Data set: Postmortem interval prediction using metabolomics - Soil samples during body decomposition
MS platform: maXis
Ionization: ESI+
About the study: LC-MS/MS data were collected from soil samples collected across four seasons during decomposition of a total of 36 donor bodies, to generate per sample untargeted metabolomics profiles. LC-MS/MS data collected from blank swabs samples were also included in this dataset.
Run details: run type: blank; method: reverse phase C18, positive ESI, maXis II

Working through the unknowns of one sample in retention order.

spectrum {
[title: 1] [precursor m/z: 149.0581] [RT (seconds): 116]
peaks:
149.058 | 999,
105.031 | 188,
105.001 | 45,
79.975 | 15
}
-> Ion formula probably C7H10NaO2+. Estimated probability 0.60.

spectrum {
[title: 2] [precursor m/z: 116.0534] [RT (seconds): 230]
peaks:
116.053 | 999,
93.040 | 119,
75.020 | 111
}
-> Ion formula probably C5H10NS+. A better scan would help confirm this.

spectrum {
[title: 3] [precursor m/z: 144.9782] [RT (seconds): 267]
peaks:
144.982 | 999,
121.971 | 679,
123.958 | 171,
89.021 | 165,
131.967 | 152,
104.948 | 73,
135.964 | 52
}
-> Likely inorganic or metal-containing ion. A better scan would help confirm this. Estimated probability 0.61.

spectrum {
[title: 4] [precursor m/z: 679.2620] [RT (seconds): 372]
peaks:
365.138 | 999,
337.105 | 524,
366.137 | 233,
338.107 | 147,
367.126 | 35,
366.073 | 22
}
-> Tentative formulas, best first: C33H43O15+ 0.20.

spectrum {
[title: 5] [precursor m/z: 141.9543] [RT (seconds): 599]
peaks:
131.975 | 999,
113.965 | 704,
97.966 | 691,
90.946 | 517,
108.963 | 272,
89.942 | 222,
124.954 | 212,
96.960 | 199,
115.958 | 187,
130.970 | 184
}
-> Mass differences fit CO2 to 97.966.
